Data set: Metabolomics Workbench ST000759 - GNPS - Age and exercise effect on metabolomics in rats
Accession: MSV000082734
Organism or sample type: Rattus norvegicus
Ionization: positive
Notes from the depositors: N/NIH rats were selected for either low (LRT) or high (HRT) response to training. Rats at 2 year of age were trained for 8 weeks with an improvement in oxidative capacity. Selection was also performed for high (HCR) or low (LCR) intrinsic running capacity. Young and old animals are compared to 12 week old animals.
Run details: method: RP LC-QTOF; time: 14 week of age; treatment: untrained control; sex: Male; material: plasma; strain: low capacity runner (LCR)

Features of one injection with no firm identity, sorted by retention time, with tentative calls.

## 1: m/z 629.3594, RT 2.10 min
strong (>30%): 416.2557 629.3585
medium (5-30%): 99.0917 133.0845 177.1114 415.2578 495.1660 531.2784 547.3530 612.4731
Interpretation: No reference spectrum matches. No formula scored well. Small ions: 99.0917 C5H11N2+.

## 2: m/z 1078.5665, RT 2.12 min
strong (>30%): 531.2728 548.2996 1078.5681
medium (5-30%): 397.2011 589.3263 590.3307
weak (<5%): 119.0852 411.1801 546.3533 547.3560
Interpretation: Ion formula probably C66H80NO12+. Another ion of the same compound would help confirm this. Much of the strong signal is not assigned to this ion.

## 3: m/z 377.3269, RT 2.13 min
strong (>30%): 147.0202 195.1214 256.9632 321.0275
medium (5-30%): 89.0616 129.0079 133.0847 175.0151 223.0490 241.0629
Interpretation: Ion formula probably C21H45O5+.

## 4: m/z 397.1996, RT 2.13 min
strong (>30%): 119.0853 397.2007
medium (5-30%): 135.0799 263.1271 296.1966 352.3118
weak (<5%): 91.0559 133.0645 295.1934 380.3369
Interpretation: Ion formula probably C24H29O5+. Confidence 0.66.
Chance of each structure for C24H30O6 [M+H-H2O]+: Dimethyldibenzylidene sorbitol, Cc1ccc(C2OC3COC(c4ccc(C)c(C)c4)OC3C(C(O)CO)O2)cc1C (0.17) | other (0.83)
Fragment ions: 119.0853 C9H11+ | 133.0645 C9H9O+ | 135.0799 C9H11O+ | 263.1271 C15H19O4+ | 397.2007 precursor

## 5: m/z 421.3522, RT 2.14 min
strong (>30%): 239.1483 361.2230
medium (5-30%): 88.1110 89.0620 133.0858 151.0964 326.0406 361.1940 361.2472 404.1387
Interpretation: Ion formula probably C23H49O6+. This scan alone may not settle the call.

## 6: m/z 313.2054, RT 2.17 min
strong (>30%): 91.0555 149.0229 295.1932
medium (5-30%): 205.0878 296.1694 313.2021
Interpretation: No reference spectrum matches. No formula scored well. Neutral losses: H2O to 295.1932. Small ions: 91.0555 C7H7+. Possible markers: 91.0555 (benzyl or tropylium).

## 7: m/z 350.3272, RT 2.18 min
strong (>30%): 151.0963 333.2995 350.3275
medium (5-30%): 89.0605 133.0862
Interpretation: [M+NH4]+ of C19H40O4; a weak lead is 2-[2-(2-tridecoxyethoxy)ethoxy]ethanol, CCCCCCCCCCCCCOCCOCCOCCO or something close to it. Class: Organooxygen compounds. Confidence 0.51.
Chance of each structure for C19H40O4 [M+NH4]+: 2-[2-(2-tridecoxyethoxy)ethoxy]ethanol, CCCCCCCCCCCCCOCCOCCOCCO (0.51) | other (0.49)
Fragment ions: 151.0963 C6H15O4+ | 333.2995 C19H41O4+ loss of NH3 | 350.3275 precursor

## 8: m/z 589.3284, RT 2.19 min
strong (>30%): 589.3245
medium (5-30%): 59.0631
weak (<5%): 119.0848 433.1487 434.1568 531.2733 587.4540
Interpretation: Ion formula probably C35H45N2O6+. Another ion of the same compound would help confirm this.

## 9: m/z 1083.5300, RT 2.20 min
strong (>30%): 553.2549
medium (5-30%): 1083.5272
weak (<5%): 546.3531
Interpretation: Ion formula probably C66H76NaO12+. Another ion of the same compound would help confirm this. Much of the strong signal is not assigned to this ion.

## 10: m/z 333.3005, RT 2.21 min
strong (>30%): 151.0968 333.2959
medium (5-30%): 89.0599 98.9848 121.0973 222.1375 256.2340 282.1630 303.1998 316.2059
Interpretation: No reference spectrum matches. Ranked ion formulas (unconfirmed): C19H41O4+ 0.31. Small ions: 89.0599 C4H9O2+. Possible markers: 89.0599 (polyethylene glycol unit).

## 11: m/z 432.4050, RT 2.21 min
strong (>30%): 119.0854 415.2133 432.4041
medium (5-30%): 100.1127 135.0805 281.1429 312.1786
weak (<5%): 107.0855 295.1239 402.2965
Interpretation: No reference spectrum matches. No formula scored well. Small ions: 119.0854 C9H11+, 100.1127 C6H14N+.

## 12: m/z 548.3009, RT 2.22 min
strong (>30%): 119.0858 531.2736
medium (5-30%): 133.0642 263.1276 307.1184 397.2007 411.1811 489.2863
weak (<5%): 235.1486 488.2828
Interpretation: Ion C33H42NO6+, likely [M+NH4]+ of C33H38O6; structure open. Confidence 0.90.
Fragment ions: 119.0858 C9H11+ | 133.0642 C9H9O+ | 263.1276 C15H19O4+ | 307.1184 C16H19O6+ | 397.2007 C24H29O5+ | 411.1811 C24H27O6+ | 489.2863 C31H39NO4+• | 531.2736 C33H39O6+ loss of NH3

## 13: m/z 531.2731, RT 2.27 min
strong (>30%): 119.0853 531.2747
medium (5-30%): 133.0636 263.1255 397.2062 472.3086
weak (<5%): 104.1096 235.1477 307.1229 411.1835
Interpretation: Ion formula probably C33H39O6+. Another ion of the same compound would help confirm this.

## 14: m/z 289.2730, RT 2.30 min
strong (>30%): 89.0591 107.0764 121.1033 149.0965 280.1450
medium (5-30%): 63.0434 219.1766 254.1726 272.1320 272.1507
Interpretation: Ion formula C17H37O3+; adduct and structure open. This scan alone may not settle the call.

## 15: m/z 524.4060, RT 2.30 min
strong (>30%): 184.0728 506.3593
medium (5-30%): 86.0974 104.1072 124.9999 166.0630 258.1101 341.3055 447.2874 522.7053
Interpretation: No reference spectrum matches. No formula scored well. Small ions: 104.1072 C5H14NO+, 86.0974 C5H12N+. Possible markers: 104.1072 (choline).

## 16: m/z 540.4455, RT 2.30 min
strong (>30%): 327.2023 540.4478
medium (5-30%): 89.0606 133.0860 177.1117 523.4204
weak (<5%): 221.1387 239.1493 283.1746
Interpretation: Ion C28H62NO8+, likely [M+NH4]+ of C28H58O8; structure open. Confidence 0.87.
Chance of each structure for C28H58O8 [M+NH4]+: CCCCCCCCCCCCCCOCCOCCOCCOCCOCCOCCOCCO (0.26) | CCCCCCCCCCCCC(C)OCCOCCOCCOCCOCCOCCOCCO (in silico) (0.06) | other (0.68)
Fragment ions: 327.2023 C14H31O8+ | 523.4204 C28H59O8+ loss of NH3 | 540.4478 precursor

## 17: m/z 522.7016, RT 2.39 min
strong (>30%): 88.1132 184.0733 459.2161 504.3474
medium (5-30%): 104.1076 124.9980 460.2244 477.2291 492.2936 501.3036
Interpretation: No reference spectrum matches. No formula scored well. Small ions: 104.1076 C5H14NO+, 88.1132 C5H14N+. Possible markers: 104.1076 (choline).

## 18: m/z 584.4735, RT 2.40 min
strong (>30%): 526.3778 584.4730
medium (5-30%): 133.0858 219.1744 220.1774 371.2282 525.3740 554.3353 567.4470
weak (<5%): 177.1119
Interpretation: Ion formula probably C30H66NO9+.

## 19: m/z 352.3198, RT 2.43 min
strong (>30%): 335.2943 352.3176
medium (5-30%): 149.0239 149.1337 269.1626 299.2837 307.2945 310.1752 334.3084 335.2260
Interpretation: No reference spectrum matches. Ranked ion formulas (unconfirmed): C22H42NO2+ 0.86. The first would be C22H41NO2 as [M+H]+. Under C22H42NO2+: fragment formulas: 335.2943 C22H39O2+, 334.3084 C22H40NO+, 149.1337 C11H17+. Neutral losses: NH3 to 335.2943, H2O to 334.3084.

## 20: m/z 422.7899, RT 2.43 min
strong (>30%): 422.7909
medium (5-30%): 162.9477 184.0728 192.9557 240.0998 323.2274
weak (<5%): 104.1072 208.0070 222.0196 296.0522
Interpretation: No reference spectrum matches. No formula scored well. Small ions: 104.1072 C5H14NO+. Possible markers: 104.1072 (choline).

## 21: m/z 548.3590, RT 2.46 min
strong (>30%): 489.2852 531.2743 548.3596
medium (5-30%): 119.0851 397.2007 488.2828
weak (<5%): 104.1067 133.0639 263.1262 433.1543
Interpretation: Ion formula probably C26H54NNaO7P+. What was isolated is the M+2 isotope of that ion.

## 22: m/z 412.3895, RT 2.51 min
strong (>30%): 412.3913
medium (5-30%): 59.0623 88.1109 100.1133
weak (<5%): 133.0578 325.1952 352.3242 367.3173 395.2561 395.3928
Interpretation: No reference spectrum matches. No formula scored well. Small ions: 100.1133 C6H14N+, 88.1109 C5H14N+.

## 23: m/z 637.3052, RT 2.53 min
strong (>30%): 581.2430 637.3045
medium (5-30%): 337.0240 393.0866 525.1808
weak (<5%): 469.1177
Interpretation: Ion formula probably C33H51O8P2+. Another ion of the same compound would help confirm this. Confidence 0.76.
Fragment ions: 393.0866 C15H23O8P2+ | 469.1177 C21H27O8P2+ | 525.1808 C25H35O8P2+ | 581.2430 C29H43O8P2+ loss of C4H8 | 637.3045 precursor

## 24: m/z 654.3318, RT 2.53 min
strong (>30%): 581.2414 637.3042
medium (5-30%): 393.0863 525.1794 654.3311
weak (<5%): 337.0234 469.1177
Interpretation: [M+NH4]+ of C33H50O8P2; best candidate, uncertain: CC(C)(C)c1ccc(OP2(=O)OCC3(CO2)COP(=O)(Oc2ccc(C(C)(C)C)cc2C(C)(C)C)OC3)c(C(C)(C)C)c1. Confidence 0.63.
Chance of each structure for C33H50O8P2 [M+NH4]+: CC(C)(C)c1ccc(OP2(=O)OCC3(CO2)COP(=O)(Oc2ccc(C(C)(C)C)cc2C(C)(C)C)OC3)c(C(C)(C)C)c1 (0.63) | other (0.37)
Fragment ions: 337.0234 C11H15O8P2+ | 393.0863 C15H23O8P2+ | 525.1794 C25H35O8P2+ | 581.2414 C29H43O8P2+ loss of C4H11N | 637.3042 C33H51O8P2+ loss of NH3 | 654.3311 precursor

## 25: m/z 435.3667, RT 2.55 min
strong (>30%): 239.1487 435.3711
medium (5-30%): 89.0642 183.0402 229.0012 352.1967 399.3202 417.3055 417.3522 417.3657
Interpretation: Ion formula probably C24H51O6+. This scan alone may not settle the call.

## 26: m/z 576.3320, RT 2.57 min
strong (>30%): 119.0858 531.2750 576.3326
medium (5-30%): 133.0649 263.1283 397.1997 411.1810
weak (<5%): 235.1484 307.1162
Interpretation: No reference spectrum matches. Ranked ion formulas (unconfirmed): C28H51NO9P+ 0.26; C35H46NO6+ 0.24. Neutral losses: C2H7N to 531.2750. Small ions: 119.0858 C9H11+.

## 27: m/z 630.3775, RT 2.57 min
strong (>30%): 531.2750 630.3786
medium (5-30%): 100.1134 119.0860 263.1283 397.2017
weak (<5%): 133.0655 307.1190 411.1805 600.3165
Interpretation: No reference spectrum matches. Ranked ion formulas (unconfirmed): C32H57NO9P+ 0.15. Small ions: 119.0860 C9H11+, 100.1134 C6H14N+.

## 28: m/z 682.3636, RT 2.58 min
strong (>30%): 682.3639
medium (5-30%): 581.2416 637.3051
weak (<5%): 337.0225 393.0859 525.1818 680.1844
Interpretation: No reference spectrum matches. Ranked ion formulas (unconfirmed): C31H56NO15+ 0.22. Neutral losses: C2H7N to 637.3051.

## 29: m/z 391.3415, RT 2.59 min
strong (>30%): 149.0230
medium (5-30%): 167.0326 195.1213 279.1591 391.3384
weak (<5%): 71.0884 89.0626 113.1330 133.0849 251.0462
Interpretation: Ion formula C22H47O5+; adduct and structure open. Another ion of the same compound would help confirm this.

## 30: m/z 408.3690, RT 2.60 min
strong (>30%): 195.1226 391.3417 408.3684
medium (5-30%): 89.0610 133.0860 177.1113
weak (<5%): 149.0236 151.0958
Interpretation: [M+NH4]+ of C22H46O5; a weak lead is 2-[2-[2-(2-tetradecoxyethoxy)ethoxy]ethoxy]ethanol, CCCCCCCCCCCCCCOCCOCCOCCOCCO or something close to it. Class: Organooxygen compounds. Confidence 0.51.
Chance of each structure for C22H46O5 [M+NH4]+: 2-[2-[2-(2-tetradecoxyethoxy)ethoxy]ethoxy]ethanol, CCCCCCCCCCCCCCOCCOCCOCCOCCO (0.51) | other (0.49)
Fragment ions: 151.0958 C6H15O4+ | 195.1226 C8H19O5+ | 391.3417 C22H47O5+ loss of NH3 | 408.3684 precursor

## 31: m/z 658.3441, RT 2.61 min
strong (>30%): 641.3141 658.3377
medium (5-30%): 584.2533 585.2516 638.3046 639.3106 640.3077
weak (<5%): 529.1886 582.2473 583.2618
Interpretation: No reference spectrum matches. No formula scored well. Neutral losses: NH3 to 641.3141.

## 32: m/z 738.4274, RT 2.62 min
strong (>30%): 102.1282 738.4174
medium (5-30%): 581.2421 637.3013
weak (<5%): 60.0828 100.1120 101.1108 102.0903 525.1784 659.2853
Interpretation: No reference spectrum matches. No formula scored well. Small ions: 102.1282 C6H16N+, 100.1120 C6H14N+.

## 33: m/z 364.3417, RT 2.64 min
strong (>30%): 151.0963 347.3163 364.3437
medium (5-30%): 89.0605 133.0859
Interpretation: Likely 2-[2-(2-tetradecoxyethoxy)ethoxy]ethanol, CCCCCCCCCCCCCCOCCOCCOCCO or a close isomer (C20H42O4, [M+NH4]+). Confidence 0.72.
Chance of each structure for C20H42O4 [M+NH4]+: 2-[2-(2-tetradecoxyethoxy)ethoxy]ethanol, CCCCCCCCCCCCCCOCCOCCOCCO (0.72) | other (0.28)
Fragment ions: 151.0963 C6H15O4+ | 347.3163 C20H43O4+ loss of NH3 | 364.3437 precursor

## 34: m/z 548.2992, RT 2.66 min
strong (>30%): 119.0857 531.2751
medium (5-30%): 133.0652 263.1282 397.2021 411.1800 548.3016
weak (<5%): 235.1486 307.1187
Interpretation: Ion C33H42NO6+, likely [M+NH4]+ of C33H38O6; structure open. Confidence 0.90.
Fragment ions: 119.0857 C9H11+ | 133.0652 C9H9O+ | 263.1282 C15H19O4+ | 307.1187 C16H19O6+ | 397.2021 C24H29O5+ | 411.1800 C24H27O6+ | 531.2751 C33H39O6+ loss of NH3 | 548.3016 precursor
